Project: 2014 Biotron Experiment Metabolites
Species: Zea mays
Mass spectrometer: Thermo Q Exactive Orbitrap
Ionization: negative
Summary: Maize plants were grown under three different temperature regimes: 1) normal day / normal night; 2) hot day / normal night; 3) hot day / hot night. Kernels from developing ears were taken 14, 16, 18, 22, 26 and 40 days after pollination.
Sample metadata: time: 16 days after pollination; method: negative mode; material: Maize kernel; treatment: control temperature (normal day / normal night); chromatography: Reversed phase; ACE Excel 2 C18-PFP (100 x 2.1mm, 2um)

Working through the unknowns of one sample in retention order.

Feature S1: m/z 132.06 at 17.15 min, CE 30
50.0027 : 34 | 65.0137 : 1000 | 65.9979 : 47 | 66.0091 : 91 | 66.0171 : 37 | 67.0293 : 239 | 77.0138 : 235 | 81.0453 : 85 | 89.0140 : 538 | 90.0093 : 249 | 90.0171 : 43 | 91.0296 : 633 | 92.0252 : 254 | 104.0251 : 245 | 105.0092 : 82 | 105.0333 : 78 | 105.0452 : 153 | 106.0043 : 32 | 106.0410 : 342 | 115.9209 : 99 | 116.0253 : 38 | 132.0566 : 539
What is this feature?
Not annotated.

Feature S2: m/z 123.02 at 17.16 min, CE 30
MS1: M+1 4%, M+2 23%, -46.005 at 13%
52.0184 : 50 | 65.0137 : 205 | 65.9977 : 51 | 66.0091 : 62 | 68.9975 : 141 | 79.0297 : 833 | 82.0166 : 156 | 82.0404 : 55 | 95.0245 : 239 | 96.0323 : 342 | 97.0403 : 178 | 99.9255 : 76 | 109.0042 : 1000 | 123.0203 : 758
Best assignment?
By mass alone: 95.0245 C4H3N2O-, 79.0297 C4H3N2-.

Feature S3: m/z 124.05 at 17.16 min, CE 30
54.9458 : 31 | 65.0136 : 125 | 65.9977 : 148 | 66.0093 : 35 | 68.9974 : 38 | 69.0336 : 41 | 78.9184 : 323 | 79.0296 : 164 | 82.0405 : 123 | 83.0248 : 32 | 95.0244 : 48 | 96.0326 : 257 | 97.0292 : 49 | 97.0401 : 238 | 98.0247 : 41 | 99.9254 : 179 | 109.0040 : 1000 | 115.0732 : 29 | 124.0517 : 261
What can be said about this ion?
By mass alone: 97.0401 C4H5N2O-, 82.0405 C3H4N3-, 79.0296 C4H3N2-. The spectrum may be mixed.

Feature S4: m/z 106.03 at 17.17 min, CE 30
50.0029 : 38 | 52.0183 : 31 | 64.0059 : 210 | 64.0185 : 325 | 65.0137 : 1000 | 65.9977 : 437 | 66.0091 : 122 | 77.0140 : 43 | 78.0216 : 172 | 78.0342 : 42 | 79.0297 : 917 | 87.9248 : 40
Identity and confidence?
No confident match or formula. The spectrum may be mixed.

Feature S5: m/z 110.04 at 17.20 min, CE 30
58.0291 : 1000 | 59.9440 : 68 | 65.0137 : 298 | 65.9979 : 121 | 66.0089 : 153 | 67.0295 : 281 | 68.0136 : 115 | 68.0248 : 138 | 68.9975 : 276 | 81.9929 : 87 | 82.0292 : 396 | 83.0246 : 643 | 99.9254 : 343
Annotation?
Not annotated.

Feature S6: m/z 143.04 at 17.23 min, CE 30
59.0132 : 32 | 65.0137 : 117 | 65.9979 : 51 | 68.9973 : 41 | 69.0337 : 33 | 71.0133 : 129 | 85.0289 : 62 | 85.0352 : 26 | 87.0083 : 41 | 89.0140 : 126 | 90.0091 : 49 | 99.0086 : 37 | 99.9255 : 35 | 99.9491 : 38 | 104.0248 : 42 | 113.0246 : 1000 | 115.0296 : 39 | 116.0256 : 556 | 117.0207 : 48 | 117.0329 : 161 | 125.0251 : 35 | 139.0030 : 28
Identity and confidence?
No confident match or formula.

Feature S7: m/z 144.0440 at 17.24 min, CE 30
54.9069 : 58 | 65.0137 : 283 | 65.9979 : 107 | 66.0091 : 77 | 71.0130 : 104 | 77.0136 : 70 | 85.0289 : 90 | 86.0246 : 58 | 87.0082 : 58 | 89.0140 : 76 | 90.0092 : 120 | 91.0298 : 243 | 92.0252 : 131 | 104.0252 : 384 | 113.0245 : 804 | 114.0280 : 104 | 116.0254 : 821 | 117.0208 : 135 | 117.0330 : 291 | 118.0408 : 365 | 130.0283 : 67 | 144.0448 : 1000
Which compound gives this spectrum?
By mass alone: 113.0245 C5H5O3-, 87.0082 C3H3O3-, 85.0289 C4H5O2-. Often a marker: 113.0245 (hexuronic acid or hexose fragment); isomers are possible.

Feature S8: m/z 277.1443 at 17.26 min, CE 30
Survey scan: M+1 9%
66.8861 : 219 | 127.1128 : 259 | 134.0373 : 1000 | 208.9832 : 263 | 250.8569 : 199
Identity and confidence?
By mass alone: 127.1128 C8H15O-.

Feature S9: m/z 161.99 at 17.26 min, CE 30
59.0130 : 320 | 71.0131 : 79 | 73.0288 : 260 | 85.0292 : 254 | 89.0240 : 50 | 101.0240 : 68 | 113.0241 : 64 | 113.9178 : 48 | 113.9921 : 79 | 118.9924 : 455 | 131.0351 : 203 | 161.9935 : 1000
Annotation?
Not annotated.

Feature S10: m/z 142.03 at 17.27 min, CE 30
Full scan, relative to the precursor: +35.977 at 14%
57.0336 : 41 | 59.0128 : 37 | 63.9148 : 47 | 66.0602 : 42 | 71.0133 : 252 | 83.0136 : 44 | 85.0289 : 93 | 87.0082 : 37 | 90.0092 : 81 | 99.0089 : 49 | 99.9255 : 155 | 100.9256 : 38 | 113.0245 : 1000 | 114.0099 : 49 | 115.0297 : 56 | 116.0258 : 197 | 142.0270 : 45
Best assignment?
No annotation.

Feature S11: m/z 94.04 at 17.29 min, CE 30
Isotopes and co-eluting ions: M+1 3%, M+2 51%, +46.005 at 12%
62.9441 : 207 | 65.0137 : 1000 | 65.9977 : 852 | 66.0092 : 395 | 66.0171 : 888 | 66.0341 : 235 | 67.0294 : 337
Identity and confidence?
No annotation.

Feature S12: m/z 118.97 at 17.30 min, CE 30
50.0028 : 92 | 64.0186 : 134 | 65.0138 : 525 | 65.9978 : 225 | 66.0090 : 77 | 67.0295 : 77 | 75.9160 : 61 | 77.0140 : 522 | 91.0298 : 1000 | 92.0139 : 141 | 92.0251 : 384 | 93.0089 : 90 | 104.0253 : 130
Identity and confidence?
Unassigned.

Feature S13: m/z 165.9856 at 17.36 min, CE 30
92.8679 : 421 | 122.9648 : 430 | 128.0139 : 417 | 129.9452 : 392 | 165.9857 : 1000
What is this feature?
Likely inorganic or metal-containing ion.

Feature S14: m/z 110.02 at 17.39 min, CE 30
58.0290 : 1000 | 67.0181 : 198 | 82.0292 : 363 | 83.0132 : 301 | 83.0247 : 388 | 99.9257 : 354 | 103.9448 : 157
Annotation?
Not annotated.

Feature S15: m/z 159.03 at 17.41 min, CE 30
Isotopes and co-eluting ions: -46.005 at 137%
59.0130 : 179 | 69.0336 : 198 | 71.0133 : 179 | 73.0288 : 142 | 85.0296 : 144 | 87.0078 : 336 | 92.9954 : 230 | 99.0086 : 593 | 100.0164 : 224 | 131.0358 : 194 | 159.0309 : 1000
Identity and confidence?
By mass alone: 99.0086 C4H3O3-, 85.0296 C4H5O2-, 71.0133 C3H3O2-.
